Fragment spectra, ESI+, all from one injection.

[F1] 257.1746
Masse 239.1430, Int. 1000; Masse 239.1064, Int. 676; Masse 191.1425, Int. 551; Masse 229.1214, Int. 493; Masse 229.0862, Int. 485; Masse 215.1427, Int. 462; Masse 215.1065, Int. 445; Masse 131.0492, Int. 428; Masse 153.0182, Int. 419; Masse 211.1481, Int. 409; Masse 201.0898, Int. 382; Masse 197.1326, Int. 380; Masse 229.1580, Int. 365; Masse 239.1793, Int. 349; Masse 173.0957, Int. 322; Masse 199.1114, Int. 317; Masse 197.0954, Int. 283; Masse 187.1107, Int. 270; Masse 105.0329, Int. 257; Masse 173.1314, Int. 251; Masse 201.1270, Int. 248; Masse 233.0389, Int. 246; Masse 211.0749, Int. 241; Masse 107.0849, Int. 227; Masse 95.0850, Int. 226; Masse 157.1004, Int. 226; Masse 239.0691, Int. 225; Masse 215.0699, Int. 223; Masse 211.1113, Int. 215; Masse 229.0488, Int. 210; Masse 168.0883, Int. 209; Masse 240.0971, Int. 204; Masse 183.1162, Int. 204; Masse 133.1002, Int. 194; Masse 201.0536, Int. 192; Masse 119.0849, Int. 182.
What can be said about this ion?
Composition C14H25O4+; not identified further. Another ion of the same compound would help confirm this. It comes off at 500 s.

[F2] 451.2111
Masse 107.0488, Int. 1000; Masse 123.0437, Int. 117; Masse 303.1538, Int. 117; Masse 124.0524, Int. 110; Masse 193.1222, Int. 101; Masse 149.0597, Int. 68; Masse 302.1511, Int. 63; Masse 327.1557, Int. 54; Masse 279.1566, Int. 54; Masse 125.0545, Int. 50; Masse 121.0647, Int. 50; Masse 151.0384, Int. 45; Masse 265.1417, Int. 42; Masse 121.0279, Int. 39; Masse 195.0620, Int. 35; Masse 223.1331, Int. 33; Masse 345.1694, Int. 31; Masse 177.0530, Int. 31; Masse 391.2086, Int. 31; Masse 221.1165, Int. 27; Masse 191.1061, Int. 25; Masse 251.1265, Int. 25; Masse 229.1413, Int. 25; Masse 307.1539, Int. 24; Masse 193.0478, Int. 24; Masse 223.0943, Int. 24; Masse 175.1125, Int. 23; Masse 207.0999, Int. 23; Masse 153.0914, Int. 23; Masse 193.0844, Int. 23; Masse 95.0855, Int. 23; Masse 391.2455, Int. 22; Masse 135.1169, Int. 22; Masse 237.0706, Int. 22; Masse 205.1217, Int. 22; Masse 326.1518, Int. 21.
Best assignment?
Low-mass fragments fit 123.0437 C7H7O2+, 107.0488 C7H7O+. It comes off at 503 s.

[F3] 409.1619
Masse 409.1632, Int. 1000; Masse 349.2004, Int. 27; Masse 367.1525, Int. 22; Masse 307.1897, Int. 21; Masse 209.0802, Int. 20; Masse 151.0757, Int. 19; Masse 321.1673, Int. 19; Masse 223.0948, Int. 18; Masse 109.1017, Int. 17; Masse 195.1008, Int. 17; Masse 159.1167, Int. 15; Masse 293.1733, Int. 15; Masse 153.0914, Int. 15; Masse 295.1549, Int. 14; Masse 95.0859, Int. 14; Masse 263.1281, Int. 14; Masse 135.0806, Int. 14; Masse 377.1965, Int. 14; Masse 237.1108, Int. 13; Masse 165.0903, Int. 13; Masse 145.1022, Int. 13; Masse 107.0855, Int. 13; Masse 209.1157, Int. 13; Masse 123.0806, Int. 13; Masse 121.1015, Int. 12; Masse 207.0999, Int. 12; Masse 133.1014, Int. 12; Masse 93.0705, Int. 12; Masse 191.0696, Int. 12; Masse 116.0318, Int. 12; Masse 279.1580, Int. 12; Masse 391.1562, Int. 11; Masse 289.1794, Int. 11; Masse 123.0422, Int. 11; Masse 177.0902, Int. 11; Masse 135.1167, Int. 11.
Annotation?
Tentative composition C22H26NaO6+. It comes off at 515 s.
Fragment ions: 409.1632 precursor | 367.1525 C22H23O5+ loss of H3NaO | 289.1794 C18H25O3+ | 279.1580 C16H23O4+ | 263.1281 C15H19O4+ | 209.0802 C11H13O4+ | 207.0999 C10H16NaO3+ | 195.1008 C11H15O3+ | 191.0696 C11H11O3+ | 177.0902 C11H13O2+ | 165.0903 C10H13O2+ | 159.1167 C12H15+ | 153.0914 C9H13O2+ | 151.0757 C9H11O2+ | 135.1167 C10H15+ | 135.0806 C9H11O+ | 133.1014 C10H13+ | 123.0806 C8H11O+ | 123.0422 C5H8NaO2+ | 121.1015 C9H13+ | 109.1017 C8H13+ | 107.0855 C8H11+ | 95.0859 C7H11+ | 93.0705 C7H9+

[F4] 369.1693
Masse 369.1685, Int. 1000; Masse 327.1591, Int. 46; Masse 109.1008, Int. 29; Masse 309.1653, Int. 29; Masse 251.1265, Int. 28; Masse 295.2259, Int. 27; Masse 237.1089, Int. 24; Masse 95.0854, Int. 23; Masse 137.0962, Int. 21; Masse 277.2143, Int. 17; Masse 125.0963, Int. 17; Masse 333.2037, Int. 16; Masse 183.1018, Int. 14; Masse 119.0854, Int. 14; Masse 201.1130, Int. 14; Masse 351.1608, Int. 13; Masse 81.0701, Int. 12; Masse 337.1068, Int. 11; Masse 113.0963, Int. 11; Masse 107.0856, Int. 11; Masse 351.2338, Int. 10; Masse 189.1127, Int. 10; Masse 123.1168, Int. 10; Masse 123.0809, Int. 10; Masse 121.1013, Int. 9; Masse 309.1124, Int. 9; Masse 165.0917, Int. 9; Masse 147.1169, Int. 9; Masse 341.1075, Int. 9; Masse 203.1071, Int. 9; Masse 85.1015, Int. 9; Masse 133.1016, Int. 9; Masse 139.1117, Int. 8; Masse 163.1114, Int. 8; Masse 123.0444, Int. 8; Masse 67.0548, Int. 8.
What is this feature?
Tentative composition C22H25O5+. May be an in-source fragment. It comes off at 518 s.
Fragment ions: 369.1685 precursor | 327.1591 C20H23O4+ loss of C2H2O | 309.1124 C19H17O4+ loss of C3H8O | 251.1265 C14H19O4+ | 203.1071 C13H15O2+ | 189.1127 C9H17O4+ | 183.1018 C10H15O3+ | 165.0917 C10H13O2+ | 163.1114 C11H15O+ | 147.1169 C11H15+ | 139.1117 C9H15O+ | 137.0962 C9H13O+ | 133.1016 C10H13+ | 125.0963 C8H13O+ | 123.1168 C9H15+ | 123.0809 C8H11O+ | 123.0444 C7H7O2+ | 121.1013 C9H13+ | 119.0854 C9H11+ | 113.0963 C7H13O+ | 109.1008 C8H13+ | 107.0856 C8H11+ | 95.0854 C7H11+ | 85.1015 C6H13+ | 81.0701 C6H9+ | 67.0548 C5H7+

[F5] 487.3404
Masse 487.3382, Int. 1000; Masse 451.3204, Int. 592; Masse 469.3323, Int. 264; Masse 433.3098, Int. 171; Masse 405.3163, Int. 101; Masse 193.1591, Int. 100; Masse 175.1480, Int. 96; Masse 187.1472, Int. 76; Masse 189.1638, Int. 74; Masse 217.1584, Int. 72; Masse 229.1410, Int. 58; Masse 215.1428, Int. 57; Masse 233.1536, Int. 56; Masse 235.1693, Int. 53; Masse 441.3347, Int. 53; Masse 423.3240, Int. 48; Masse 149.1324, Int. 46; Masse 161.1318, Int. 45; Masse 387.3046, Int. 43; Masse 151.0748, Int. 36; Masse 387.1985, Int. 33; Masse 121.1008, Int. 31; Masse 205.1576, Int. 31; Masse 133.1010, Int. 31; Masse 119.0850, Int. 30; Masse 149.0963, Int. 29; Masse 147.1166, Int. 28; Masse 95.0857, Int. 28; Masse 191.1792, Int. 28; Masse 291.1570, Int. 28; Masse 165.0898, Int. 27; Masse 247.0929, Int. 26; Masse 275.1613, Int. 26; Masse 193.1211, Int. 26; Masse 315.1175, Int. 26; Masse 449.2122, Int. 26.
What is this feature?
Mass differences fit 2 H2O to 451.3204, 3 H2O to 433.3098. Low-mass fragments fit 161.1318 C12H17+, 149.1324 C11H17+, 133.1010 C10H13+, 121.1008 C9H13+, 119.0850 C9H11+. It comes off at 519 s.

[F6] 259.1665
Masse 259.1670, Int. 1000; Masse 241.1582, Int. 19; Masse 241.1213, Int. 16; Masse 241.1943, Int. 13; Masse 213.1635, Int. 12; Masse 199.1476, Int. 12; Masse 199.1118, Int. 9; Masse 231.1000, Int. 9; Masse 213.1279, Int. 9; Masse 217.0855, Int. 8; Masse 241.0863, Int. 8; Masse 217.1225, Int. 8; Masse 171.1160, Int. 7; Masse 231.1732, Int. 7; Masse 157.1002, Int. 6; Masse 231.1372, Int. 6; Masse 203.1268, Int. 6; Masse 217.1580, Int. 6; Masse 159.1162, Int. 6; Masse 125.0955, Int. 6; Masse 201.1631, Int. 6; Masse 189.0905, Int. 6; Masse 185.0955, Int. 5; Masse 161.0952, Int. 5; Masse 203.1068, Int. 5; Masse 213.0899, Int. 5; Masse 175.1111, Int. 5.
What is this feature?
Composition C15H24NaO2+; not identified further. Another ion of the same compound would help confirm this. It comes off at 521 s.

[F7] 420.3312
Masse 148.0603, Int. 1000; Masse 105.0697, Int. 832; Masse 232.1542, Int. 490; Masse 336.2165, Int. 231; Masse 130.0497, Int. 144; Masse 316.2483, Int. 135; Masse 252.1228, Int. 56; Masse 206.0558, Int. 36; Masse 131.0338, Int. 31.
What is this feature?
Tentative composition C22H46NO6+. Another ion of the same compound would help confirm this. It comes off at 521 s.
Fragment ions: 316.2483 C17H34NO4+ | 232.1542 C11H22NO4+ | 105.0697 C8H9+

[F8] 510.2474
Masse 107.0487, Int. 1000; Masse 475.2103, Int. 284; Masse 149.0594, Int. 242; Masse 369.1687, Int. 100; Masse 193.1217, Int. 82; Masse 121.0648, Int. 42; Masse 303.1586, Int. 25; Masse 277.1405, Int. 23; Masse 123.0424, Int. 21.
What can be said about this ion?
Mass differences fit H2O + NH3 to 475.2103. Low-mass fragments fit 107.0487 C7H7O+. It comes off at 532 s.

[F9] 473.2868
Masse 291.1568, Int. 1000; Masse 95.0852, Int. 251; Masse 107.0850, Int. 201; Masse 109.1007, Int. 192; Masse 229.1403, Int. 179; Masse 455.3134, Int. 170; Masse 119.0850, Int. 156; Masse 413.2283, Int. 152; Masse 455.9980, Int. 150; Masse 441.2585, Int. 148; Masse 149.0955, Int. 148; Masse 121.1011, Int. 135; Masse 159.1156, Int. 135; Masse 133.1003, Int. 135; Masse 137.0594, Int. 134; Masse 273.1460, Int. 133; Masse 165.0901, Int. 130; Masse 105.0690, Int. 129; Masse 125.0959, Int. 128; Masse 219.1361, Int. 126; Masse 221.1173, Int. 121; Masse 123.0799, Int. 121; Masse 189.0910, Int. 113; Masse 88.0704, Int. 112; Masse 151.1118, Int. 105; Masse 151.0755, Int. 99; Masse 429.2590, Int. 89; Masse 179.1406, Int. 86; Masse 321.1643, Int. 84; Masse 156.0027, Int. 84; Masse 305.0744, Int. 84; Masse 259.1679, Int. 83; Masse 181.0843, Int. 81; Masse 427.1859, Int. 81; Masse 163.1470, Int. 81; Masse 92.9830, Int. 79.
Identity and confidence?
Low-mass fragments fit 151.1118 C10H15O+, 151.0755 C9H11O2+, 149.0955 C10H13O+, 125.0959 C8H13O+, 123.0799 C8H11O+, 121.1011 C9H13+, 119.0850 C9H11+, 109.1007 C8H13+, 107.0850 C8H11+, 95.0852 C7H11+. It comes off at 546 s.

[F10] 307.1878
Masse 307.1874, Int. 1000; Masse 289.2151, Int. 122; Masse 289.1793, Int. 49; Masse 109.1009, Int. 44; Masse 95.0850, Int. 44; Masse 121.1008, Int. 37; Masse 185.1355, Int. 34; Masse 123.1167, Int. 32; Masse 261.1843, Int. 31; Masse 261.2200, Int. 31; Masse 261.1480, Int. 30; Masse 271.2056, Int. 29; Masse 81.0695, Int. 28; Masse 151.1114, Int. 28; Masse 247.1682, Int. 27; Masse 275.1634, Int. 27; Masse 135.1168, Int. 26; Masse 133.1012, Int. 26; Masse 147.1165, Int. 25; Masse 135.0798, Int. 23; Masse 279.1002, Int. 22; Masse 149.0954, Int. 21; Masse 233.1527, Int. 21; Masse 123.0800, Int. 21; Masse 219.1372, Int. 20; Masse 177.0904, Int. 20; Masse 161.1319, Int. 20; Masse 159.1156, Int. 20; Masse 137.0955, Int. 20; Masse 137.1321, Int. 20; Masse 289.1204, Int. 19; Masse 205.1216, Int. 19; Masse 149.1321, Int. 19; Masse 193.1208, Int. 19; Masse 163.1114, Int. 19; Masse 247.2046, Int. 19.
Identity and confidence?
Composition C16H28NaO4+; not identified further. Another ion of the same compound would help confirm this. It comes off at 546 s.
Fragment ions: 307.1874 precursor | 247.1682 C16H23O2+ loss of H5NaO2 | 233.1527 C15H21O2+ loss of CH7NaO2 | 219.1372 C14H19O2+ loss of C2H9NaO2 | 205.1216 C13H17O2+ | 163.1114 C11H15O+ | 161.1319 C12H17+ | 159.1156 C12H15+ | 151.1114 C10H15O+ | 149.1321 C11H17+ | 149.0954 C10H13O+ | 147.1165 C11H15+ | 137.1321 C10H17+ | 137.0955 C9H13O+ | 135.1168 C10H15+ | 135.0798 C9H11O+ | 133.1012 C10H13+ | 123.1167 C9H15+ | 123.0800 C8H11O+ | 121.1008 C9H13+ | 109.1009 C8H13+ | 95.0850 C7H11+ | 81.0695 C6H9+

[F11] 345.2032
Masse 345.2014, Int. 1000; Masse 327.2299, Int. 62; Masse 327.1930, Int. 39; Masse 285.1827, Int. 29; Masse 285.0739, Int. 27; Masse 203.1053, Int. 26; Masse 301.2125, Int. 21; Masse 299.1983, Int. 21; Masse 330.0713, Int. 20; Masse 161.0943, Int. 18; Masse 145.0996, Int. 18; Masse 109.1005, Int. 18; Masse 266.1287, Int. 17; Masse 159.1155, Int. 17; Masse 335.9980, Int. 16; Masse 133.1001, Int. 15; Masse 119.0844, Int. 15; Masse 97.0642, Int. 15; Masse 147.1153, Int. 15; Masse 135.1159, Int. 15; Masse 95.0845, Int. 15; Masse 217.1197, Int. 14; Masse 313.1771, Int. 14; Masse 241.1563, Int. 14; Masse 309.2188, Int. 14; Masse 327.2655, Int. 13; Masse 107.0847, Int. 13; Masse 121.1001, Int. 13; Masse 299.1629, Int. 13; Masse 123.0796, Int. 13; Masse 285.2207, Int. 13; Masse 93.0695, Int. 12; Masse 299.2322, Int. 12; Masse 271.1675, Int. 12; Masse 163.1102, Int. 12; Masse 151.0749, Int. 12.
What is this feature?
Tentative composition C19H30NaO4+. It comes off at 549 s.
Fragment ions: 345.2014 precursor | 327.1930 C19H28NaO3+ loss of H2O | 313.1771 C18H26NaO3+ loss of CH4O | 301.2125 C18H30NaO2+ loss of CO2 | 299.1983 C18H28NaO2+ loss of CH2O2 | 285.1827 C17H26NaO2+ loss of C2H4O2 | 271.1675 C16H24NaO2+ loss of C3H6O2 | 241.1563 C15H22NaO+ | 217.1197 C12H18NaO2+ | 161.0943 C9H14NaO+ | 151.0749 C9H11O2+ | 135.1159 C10H15+ | 133.1001 C10H13+ | 123.0796 C8H11O+ | 121.1001 C9H13+ | 119.0844 C9H11+ | 109.1005 C8H13+ | 107.0847 C8H11+ | 97.0642 C6H9O+ | 95.0845 C7H11+ | 93.0695 C7H9+

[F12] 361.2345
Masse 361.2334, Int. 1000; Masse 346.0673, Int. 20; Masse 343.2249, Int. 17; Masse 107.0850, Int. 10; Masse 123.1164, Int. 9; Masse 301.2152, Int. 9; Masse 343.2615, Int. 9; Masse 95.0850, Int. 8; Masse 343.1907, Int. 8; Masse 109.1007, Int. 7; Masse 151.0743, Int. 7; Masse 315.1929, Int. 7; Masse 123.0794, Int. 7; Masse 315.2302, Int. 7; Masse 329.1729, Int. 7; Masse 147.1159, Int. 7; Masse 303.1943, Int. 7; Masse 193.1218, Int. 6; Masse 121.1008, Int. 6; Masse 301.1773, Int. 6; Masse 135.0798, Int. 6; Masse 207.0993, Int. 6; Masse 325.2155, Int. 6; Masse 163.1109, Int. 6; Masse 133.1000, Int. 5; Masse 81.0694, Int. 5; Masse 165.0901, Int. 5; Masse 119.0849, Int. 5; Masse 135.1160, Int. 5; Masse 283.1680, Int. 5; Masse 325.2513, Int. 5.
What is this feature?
C20H34NaO4+; most likely C20H34O4 as [M+Na]+. No structure assigned. It comes off at 552 s.
Fragment ions: 361.2334 precursor | 343.2249 C20H32NaO3+ loss of H2O | 315.1929 C18H28NaO3+ loss of C2H6O | 301.2152 C20H29O2+ loss of H5NaO2 | 301.1773 C17H26NaO3+ loss of C3H8O | 207.0993 C10H16NaO3+ | 193.1218 C12H17O2+ | 165.0901 C10H13O2+ | 163.1109 C11H15O+ | 151.0743 C9H11O2+ | 147.1159 C11H15+ | 135.1160 C10H15+ | 135.0798 C9H11O+ | 123.1164 C9H15+ | 123.0794 C8H11O+ | 121.1008 C9H13+ | 119.0849 C9H11+ | 109.1007 C8H13+ | 107.0850 C8H11+ | 95.0850 C7H11+ | 81.0694 C6H9+

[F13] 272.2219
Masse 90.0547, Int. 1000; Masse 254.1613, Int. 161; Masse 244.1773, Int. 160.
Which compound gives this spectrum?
[M+H]+ of C15H29NO3; a weak lead is N-Dodecanoyl-N-methylglycine, CCCCCCCCCCCC(=O)N(C)CC(=O)O or something close to it. Class: Carboxylic acids and derivatives. It comes off at 553 s.
Fragment ions: 90.0547 C3H8NO2+
Possible structures for C15H29NO3 [M+H]+ (probability): 0.41 N-Dodecanoyl-N-methylglycine, CCCCCCCCCCCC(=O)N(C)CC(=O)O | 0.08 2-(dodecanoylamino)propanoic acid, CCCCCCCCCCCC(=O)NC(C)C(=O)O | 0.51 other

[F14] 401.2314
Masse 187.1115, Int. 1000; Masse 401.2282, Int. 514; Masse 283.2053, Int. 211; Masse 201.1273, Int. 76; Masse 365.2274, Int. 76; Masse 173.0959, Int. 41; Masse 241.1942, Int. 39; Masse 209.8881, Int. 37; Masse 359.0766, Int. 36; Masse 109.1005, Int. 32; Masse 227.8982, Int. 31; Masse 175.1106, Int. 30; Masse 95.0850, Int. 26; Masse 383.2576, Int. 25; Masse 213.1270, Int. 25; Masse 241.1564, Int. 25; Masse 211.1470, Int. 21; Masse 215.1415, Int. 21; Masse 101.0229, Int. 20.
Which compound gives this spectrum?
[M+H]+ of C24H32O5; a weak lead is Abiesadine q, CC(C)c1ccc2c(c1)C(=O)CC1C(C)(COC(=O)CCC(=O)O)CCCC21C or something close to it. Class: Prenol lipids. It comes off at 556 s.
Fragment ions: 401.2282 precursor | 283.2053 C20H27O+ | 201.1273 C14H17O+ | 187.1115 C13H15O+ | 173.0959 C12H13O+
Possible structures for C24H32O5 [M+H]+ (probability): 0.44 Abiesadine q, CC(C)c1ccc2c(c1)C(=O)CC1C(C)(COC(=O)CCC(=O)O)CCCC21C | 0.04 COC(=O)CC(=O)OCC1(C)CCCC2(C)c3ccc(C(C)C)cc3C(=O)CC12 (in silico) | 0.52 other

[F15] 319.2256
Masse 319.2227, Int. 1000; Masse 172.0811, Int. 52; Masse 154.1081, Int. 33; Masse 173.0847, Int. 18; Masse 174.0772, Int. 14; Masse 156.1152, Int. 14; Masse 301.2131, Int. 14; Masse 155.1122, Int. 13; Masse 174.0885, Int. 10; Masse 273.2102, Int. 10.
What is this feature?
Low-mass fragments fit 174.0772 C8H8N5+. It comes off at 557 s.

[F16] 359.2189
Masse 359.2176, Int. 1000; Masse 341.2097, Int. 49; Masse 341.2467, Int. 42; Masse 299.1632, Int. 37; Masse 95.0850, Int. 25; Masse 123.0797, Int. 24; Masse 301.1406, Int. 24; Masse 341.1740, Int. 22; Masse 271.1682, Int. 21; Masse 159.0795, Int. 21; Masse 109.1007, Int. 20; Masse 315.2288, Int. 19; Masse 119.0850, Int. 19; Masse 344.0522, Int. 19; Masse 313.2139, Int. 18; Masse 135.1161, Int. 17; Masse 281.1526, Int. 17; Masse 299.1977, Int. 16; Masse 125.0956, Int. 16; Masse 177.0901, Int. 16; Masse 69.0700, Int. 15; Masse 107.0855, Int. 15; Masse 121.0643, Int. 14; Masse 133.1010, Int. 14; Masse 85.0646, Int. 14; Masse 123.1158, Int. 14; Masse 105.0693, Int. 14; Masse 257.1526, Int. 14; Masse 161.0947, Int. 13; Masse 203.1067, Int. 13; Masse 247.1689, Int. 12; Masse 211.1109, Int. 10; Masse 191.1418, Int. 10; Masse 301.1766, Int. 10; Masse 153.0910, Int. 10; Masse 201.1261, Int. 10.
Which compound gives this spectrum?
C20H32NaO4+; most likely C20H32O4 as [M+Na]+. No structure assigned. It comes off at 564 s.
Fragment ions: 359.2176 precursor | 315.2288 C19H32NaO2+ loss of CO2 | 313.2139 C19H30NaO2+ loss of CH2O2 | 301.1766 C17H26NaO3+ loss of C3H6O | 301.1406 C16H22NaO4+ loss of C4H10 | 299.1977 C18H28NaO2+ loss of C2H4O2 | 271.1682 C18H23O2+ loss of C2H9NaO2 | 257.1526 C17H21O2+ | 247.1689 C16H23O2+ | 203.1067 C13H15O2+ | 201.1261 C14H17O+ | 191.1418 C13H19O+ | 177.0901 C11H13O2+ | 159.0795 C11H11O+ | 153.0910 C9H13O2+ | 135.1161 C10H15+ | 133.1010 C10H13+ | 125.0956 C8H13O+ | 123.1158 C9H15+ | 123.0797 C8H11O+ | 121.0643 C8H9O+ | 119.0850 C9H11+ | 109.1007 C8H13+ | 107.0855 C8H11+ | 105.0693 C8H9+ | 95.0850 C7H11+ | 85.0646 C5H9O+ | 69.0700 C5H9+
Possible structures for C20H32O4 [M+Na]+ (probability): 0.26 PGB1, CCCCCC(O)C=CC1=C(CCCCCCC(=O)O)C(=O)CC1 | 0.07 Dihydroflexibilide, CC1=CCCC(C)(O)C2CC(CCC3(C)OC3CC1)C(C)C(=O)O2 | 0.67 other

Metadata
Source given for the study: environmental samples
MS platform: LTQ Orbitrap Elite
Material: aerosol
Latitude and longitude as deposited: 32.87 N, 117.25 W
Method: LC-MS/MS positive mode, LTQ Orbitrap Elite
Setting: coastal air
Data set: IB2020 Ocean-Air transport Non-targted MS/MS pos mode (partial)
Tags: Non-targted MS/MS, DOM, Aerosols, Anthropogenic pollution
